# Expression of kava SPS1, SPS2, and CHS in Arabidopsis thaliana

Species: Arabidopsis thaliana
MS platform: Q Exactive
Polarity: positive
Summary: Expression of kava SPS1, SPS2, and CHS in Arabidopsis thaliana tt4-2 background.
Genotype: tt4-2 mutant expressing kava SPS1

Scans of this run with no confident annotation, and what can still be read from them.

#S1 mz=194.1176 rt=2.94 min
55.0545 <3%> / 58.0654 <7%> [C3H8N+] / 88.0393 <5%> [C3H6NO2+] / 98.0601 <55%> [C5H8NO+ loss of C6H8O] / 107.0490 <2%> / 119.0525 <8%> / 130.0863 <5%> [C6H12NO2+ loss of C5H4] / 135.0440 <24%> [C8H7O2+ loss of C3H9N] / 149.0598 <4%> [C9H9O2+ loss of C2H7N] / 162.0583 <72%> / 170.9733 <2%> / 194.1176 <100%> [C11H16NO2+ precursor]
Identity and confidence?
C11H16NO2+; most likely C11H15NO2 as [M+H]+. No structure assigned. Confidence 0.90.
Ranked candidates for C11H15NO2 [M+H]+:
- 14% 1,3-Benzodioxolylbutanamine, CCC(N)Cc1ccc2c(c1)OCO2
- 86% not listed

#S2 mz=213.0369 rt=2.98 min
84.0557 <4%> / 84.9597 <4%> / 88.0757 <20%> / 109.0262 <16%> [C4H6NaO2+] / 125.0600 <2%> / 127.0003 <17%> [C3H4NaO4+ loss of C4H6O2] / 127.0365 <9%> [C4H8NaO3+ loss of C3H2O3] / 128.0076 <14%> / 169.0467 <4%> [C6H10NaO4+ loss of CO2] / 177.0910 <2%> / 213.0376 <100%> [C7H10NaO6+ precursor]
Annotation?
C7H10NaO6+; most likely C7H10O6 as [M+Na]+. No structure assigned. Confidence 0.87.
Ranked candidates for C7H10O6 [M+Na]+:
- 18% 3-(2-carboxyacetyl)oxybutanoic acid, CC(CC(=O)O)OC(=O)CC(=O)O
- 4% 4-(2-carboxyacetyl)oxybutanoic acid, O=C(O)CCCOC(=O)CC(=O)O
- 4% 2-O-(1-methoxy-1-oxopropan-2-yl) 1-O-methyl oxalate, COC(=O)C(=O)OC(C)C(=O)OC
- 74% not listed

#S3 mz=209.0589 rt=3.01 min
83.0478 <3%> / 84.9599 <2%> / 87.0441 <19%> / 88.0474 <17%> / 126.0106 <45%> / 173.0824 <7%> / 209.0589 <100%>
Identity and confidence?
Neutral losses: HCl to 173.0824. By mass alone: 173.0824 C9H9N4+, 87.0441 C4H7O2+.

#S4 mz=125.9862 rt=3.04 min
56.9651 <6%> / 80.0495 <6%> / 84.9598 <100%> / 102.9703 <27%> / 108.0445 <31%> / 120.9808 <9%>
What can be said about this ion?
Reads as calcium adduct ion (CaC3H4NO2+). Confidence 0.65.

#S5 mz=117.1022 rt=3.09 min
72.0444 <39%> [C3H6NO+ loss of C2H7N] / 74.0964 <100%> [C4H12N+ loss of HNCO] / 100.0757 <75%> [C5H10NO+ loss of NH3] / 117.1022 <45%> [C5H13N2O+ precursor]
Which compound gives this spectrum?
[M+H]+ of C5H12N2O, probably 1,1-diethylurea, CCN(CC)C(N)=O. Confidence 0.75.
Ranked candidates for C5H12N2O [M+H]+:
- 75% 1,1-diethylurea, CCN(CC)C(N)=O
- 25% not listed

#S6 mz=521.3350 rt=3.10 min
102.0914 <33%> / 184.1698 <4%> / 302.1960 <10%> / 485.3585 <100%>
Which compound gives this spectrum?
Neutral losses: HCl to 485.3585. By mass alone: 102.0914 C5H12NO+.

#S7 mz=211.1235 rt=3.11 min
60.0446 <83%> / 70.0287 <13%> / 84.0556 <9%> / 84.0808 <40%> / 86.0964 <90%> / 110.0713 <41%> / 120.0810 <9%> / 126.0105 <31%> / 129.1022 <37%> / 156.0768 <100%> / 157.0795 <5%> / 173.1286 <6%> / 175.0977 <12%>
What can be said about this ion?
By mass alone: 86.0964 C5H12N+, 60.0446 C2H6NO+.

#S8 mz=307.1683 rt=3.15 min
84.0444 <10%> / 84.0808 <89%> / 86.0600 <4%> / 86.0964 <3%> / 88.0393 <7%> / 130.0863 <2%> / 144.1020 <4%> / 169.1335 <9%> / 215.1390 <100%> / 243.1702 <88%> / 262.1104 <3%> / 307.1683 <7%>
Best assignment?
Candidate ion formulas, none certain: C13H27N2O4S+ (score 0.88, explains 100%). If right, neutral C13H26N2O4S, [M+H]+. Under C13H27N2O4S+: assigned ions: 243.1702 C12H23N2O3+, 215.1390 C10H19N2O3+, 169.1335 C9H17N2O+, 88.0393 C3H6NO2+, 86.0600 C4H8NO+, 84.0808 C5H10N+, 84.0444 C4H6NO+.

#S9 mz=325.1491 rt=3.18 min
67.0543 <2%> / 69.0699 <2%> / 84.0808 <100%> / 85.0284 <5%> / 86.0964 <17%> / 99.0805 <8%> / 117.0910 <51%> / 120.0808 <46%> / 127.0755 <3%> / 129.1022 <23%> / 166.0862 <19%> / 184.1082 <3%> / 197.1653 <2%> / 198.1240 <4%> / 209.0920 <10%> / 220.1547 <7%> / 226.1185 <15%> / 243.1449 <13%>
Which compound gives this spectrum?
By mass alone: 129.1022 C6H13N2O+, 120.0808 C8H10N+, 117.0910 C6H13O2+, 99.0805 C6H11O+, 86.0964 C5H12N+, 84.0808 C5H10N+.

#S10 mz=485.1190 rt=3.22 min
70.0652 <8%> [C4H8N+] / 72.0808 <23%> [C4H10N+] / 76.0215 <32%> [C2H6NS+] / 101.0420 <4%> / 114.0372 <42%> [C5H8NS+] / 119.0525 <11%> [C5H11OS+] / 130.0499 <7%> [C5H8NO3+] / 136.0791 <57%> [C5H14NOS+] / 144.0113 <6%> [C5H6NO2S+] / 145.0608 <22%> [C5H9N2O3+] / 153.0657 <3%> / 162.0218 <57%> [C5H8NO3S+] / 170.0268 <3%> / 172.0248 <22%> / 178.0354 <42%> / 179.0484 <100%> / 181.0608 <3%> / 188.0706 <15%> [C11H10NO2+] / 199.0712 <47%> [C8H11N2O4+] / 205.0970 <3%> / 212.0230 <6%> [C5H10NO6S+] / 233.0589 <26%> / 236.0229 <10%> [C7H10NO6S+] / 245.0588 <6%> [C9H13N2O4S+] / 275.0514 <8%> [C10H15N2O3S2+] / 291.0641 <3%> / 308.0909 <7%> [C10H18N3O6S+] / 346.0885 <4%>
Annotation?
[M+H]+ of C16H28N4O7S3; a weak lead is Sulforaphane-glutathione, C[S+]([O-])CCCCN=C(S)SCC(NC(=O)CCC(N)C(=O)O)C(=O)NCC(=O)O or something close to it. Likely class: Carboxylic acids and derivatives. Confidence 0.68.
Ranked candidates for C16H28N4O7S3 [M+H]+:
- 68% Sulforaphane-glutathione, C[S+]([O-])CCCCN=C(S)SCC(NC(=O)CCC(N)C(=O)O)C(=O)NCC(=O)O
- 32% not listed

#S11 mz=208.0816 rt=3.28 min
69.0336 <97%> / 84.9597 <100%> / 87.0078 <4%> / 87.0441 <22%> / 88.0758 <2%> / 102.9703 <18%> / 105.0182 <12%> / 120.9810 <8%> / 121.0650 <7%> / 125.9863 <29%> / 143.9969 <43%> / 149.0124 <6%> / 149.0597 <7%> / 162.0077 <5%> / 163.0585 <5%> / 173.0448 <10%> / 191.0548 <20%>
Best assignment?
C7H14NO6+; most likely C7H10O6 as [M+NH4]+. No structure assigned. Much of the strong signal is not assigned to this ion.

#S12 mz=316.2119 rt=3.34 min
85.0648 <4%> / 123.1168 <4%> / 159.0651 <11%> [C7H11O4+] / 176.0917 <31%> [C7H14NO4+] / 216.1230 <100%> [C10H18NO4+] / 260.1490 <2%> / 316.2117 <79%> [C16H30NO5+ precursor]
Best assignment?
Tentatively COC(=O)CCC(=O)OCCN1C(C)(C)CC(O)CC1(C)C (C16H29NO5, [M+H]+). Confidence 0.66.
Ranked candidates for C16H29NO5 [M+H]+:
- 66% COC(=O)CCC(=O)OCCN1C(C)(C)CC(O)CC1(C)C
- 6% C=C(CC(=O)OC)OOCCN1C(C)(C)CC(O)CC1(C)C
- 3% COC(=O)CCC(=O)OCCN1C(C)(C)CCC(O)C1(C)C
- 25% not listed

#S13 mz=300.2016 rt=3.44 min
89.0597 <100%> [C4H9O2+ from *CCOCCO] / 133.0860 <61%> [C6H13O3+ from *CCOCCOCCO] / 177.1122 <13%> / 195.1227 <3%> / 239.1489 <3%> / 283.1750 <13%> [C12H27O7+ loss of NH3]
Identity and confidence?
[M+NH4]+ of C12H26O7, probably Hexaethylene glycol, OCCOCCOCCOCCOCCOCCO. Likely class: Organooxygen compounds. Confidence 0.79.
Ranked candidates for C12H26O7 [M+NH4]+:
- 79% Hexaethylene glycol, OCCOCCOCCOCCOCCOCCO
- 21% not listed

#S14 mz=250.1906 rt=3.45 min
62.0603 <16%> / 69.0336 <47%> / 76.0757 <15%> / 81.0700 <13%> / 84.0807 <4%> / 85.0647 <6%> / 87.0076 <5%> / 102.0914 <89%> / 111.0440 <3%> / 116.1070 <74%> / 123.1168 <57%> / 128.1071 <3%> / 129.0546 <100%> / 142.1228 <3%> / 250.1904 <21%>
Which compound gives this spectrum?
By mass alone: 123.1168 C9H15+, 116.1070 C6H14NO+, 102.0914 C5H12NO+, 85.0647 C5H9O+, 81.0700 C6H9+, 76.0757 C3H10NO+, 69.0336 C4H5O+, 62.0603 C2H8NO+.

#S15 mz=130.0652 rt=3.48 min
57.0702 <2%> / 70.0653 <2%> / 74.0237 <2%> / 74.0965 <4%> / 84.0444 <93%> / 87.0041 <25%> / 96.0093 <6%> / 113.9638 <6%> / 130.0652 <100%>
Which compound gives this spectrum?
Tentative composition C9H8N+. The call may need more than this one scan.

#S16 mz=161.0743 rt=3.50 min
70.0652 <3%> / 74.0060 <6%> [C2H4NS+ loss of C4H9NO] / 86.0057 <3%> / 88.0757 <100%> [C4H10NO+ from *N1CCOCC1] / 130.0322 <44%> [C5H8NOS+ loss of CH5N] / 161.0743 <25%> [C6H13N2OS+ precursor]
Which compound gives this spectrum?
[M+H]+ of C6H12N2OS, probably N-methylmorpholine-4-carbothioamide, CNC(=S)N1CCOCC1. Confidence 0.72.
Ranked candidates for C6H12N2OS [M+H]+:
- 72% N-methylmorpholine-4-carbothioamide, CNC(=S)N1CCOCC1
- 28% not listed

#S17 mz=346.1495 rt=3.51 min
57.0338 <2%> / 61.0286 <5%> [C2H5O2+] / 69.0335 <8%> [C4H5O+] / 71.0491 <2%> / 73.0285 <3%> / 81.0334 <2%> / 85.0284 <100%> [C4H5O2+] / 87.0441 <3%> / 91.0390 <11%> [C3H7O3+] / 97.0284 <25%> [C5H5O2+] / 99.0442 <5%> [C5H7O2+] / 107.0491 <77%> [C7H7O+] / 109.0284 <7%> [C6H5O2+] / 121.0648 <2%> / 127.0390 <39%> [C6H7O3+] / 145.0495 <58%> [C6H9O4+] / 149.0597 <33%> [C9H9O2+] / 163.0604 <3%> / 166.0500 <2%> / 167.0701 <5%> [C9H11O3+] / 173.0601 <4%> [C11H9O2+] / 180.0866 <7%> [C6H14NO5+] / 215.0700 <11%> [C13H11O3+] / 233.0806 <5%> [C13H13O4+] / 257.0811 <2%>
What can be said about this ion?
[M+NH4]+ of C15H20O8; a weak lead is O=C(O)CCc1ccc(OC2OC(CO)C(O)C(O)C2O)cc1 or something close to it. Confidence 0.58.
Ranked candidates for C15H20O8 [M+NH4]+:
- 58% O=C(O)CCc1ccc(OC2OC(CO)C(O)C(O)C2O)cc1
- 11% COC(=O)Cc1ccc(OC2OC(CO)C(O)C(O)C2O)cc1
- 4% Dihydromelilotoside, O=C(O)CCc1ccccc1OC1OC(CO)C(O)C(O)C1O
- 27% not listed

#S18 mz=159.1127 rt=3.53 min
55.9347 <20%> / 70.0287 <3%> / 72.0444 <100%> [C3H6NO+ loss of C4H9NO] / 72.9372 <3%> / 76.9278 <3%> / 88.9684 <6%> / 90.9475 <4%> / 95.0853 <3%> / 107.9504 <4%> / 114.0550 <49%> [C5H8NO2+ loss of C2H7N] / 114.9716 <4%> / 125.9611 <6%> / 128.9508 <39%> / 135.9454 <18%> / 146.9614 <21%> / 153.9560 <11%> / 159.1126 <28%> [C7H15N2O2+ precursor]
Which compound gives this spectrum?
Tentatively N,N-dimethylmorpholine-4-carboxamide, CN(C)C(=O)N1CCOCC1 (C7H14N2O2, [M+H]+). This scan alone may not settle the call. Confidence 0.61.
Ranked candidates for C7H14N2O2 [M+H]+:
- 61% N,N-dimethylmorpholine-4-carboxamide, CN(C)C(=O)N1CCOCC1
- 39% not listed

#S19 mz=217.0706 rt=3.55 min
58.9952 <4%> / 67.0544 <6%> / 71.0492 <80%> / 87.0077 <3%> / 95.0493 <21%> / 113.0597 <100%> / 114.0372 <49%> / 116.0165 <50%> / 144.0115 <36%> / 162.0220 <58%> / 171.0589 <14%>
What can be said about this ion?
By mass alone: 113.0597 C6H9O2+, 95.0493 C6H7O+, 71.0492 C4H7O+, 67.0544 C5H7+.
